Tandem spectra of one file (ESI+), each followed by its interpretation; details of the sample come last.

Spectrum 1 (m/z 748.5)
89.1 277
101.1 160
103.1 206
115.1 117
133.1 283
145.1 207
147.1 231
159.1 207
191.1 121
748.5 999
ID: Likely multiply charged ion. Another ion of the same compound would help confirm this. The spectrum may be mixed. Retention time: 2.0 min. Energy setting: 20.

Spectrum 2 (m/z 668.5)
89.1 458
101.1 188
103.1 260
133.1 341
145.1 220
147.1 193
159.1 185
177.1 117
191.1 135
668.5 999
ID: Likely multiply charged ion. Another ion of the same compound would help confirm this. The spectrum may be mixed. Retention time: 2.0 min. Energy setting: 20.

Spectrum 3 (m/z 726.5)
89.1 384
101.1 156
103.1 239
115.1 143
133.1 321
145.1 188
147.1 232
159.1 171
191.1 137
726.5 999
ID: Likely multiply charged ion. Another ion of the same compound would help confirm this. The spectrum may be mixed. Retention time: 2.0 min. Energy setting: 20.

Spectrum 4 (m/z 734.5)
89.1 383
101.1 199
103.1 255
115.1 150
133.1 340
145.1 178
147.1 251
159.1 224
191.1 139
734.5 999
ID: Likely multiply charged ion. Another ion of the same compound would help confirm this. The spectrum may be mixed. Retention time: 2.0 min. Energy setting: 20.

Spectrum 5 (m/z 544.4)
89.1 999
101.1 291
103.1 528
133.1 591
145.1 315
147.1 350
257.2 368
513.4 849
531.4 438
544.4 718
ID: Likely multiply charged ion. Another ion of the same compound would help confirm this. The spectrum may be mixed. Retention time: 2.0 min. Energy setting: 20.

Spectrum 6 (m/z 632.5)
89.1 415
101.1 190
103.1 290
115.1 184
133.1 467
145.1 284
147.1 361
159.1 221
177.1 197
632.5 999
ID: Likely multiply charged ion. Another ion of the same compound would help confirm this. The spectrum may be mixed. Retention time: 2.0 min. Energy setting: 20.

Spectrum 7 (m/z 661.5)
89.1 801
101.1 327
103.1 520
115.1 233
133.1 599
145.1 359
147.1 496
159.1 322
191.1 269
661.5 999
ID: Likely multiply charged ion. Another ion of the same compound would help confirm this. The spectrum may be mixed. Retention time: 2.0 min. Energy setting: 20.

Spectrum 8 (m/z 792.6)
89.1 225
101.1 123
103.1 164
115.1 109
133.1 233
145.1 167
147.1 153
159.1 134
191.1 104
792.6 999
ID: Likely multiply charged ion. Another ion of the same compound would help confirm this. The spectrum may be mixed. Retention time: 2.0 min. Energy setting: 20.

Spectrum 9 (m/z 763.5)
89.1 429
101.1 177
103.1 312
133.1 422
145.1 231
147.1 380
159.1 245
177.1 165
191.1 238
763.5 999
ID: Likely multiply charged ion. Another ion of the same compound would help confirm this. The spectrum may be mixed. Retention time: 2.0 min. Energy setting: 20.

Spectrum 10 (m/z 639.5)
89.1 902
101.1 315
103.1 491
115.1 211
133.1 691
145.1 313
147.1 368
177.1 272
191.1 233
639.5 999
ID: Likely multiply charged ion. Another ion of the same compound would help confirm this. The spectrum may be mixed. Retention time: 2.0 min. Energy setting: 20.

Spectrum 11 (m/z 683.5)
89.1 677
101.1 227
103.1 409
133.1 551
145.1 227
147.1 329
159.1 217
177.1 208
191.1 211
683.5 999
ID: Likely multiply charged ion. Another ion of the same compound would help confirm this. The spectrum may be mixed. Retention time: 2.0 min. Energy setting: 20.

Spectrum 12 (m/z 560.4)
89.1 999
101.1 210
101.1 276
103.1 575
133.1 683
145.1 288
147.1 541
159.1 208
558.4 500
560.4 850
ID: The ion is C26H58NO11+. A better scan would help confirm this. Retention time: 2.0 min. Energy setting: 20.

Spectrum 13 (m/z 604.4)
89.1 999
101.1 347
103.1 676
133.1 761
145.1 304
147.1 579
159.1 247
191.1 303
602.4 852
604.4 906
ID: The ion is C28H62NO12+. A better scan would help confirm this. Retention time: 2.0 min. Energy setting: 20.

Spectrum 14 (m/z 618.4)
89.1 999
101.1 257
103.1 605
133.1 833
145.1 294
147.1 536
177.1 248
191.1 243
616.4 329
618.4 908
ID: The ion is C29H64NO12+. A better scan would help confirm this. The spectrum may be mixed. Retention time: 2.1 min. Energy setting: 20.

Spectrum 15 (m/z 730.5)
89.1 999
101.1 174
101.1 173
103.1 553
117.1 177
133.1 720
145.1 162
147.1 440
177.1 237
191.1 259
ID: Ion formula probably C39H72NO11+. This spectrum alone may not be enough to confirm it. The spectrum may be mixed. Retention time: 2.3 min. Energy setting: 20.

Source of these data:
Sample origin: Homo sapiens
Instrument: Bruker Impact II QqTOF
Preparation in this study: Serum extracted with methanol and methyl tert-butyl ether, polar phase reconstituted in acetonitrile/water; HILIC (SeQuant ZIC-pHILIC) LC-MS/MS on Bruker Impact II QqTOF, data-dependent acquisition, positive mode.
Material: serum
Clinical group: compensated NAFLD-related cirrhosis
Method: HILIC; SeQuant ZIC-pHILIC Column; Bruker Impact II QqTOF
Sample metadata: chromatography: HILIC; SeQuant ZIC-pHILIC Column
Study: Cirrhosis-related metabolomics study
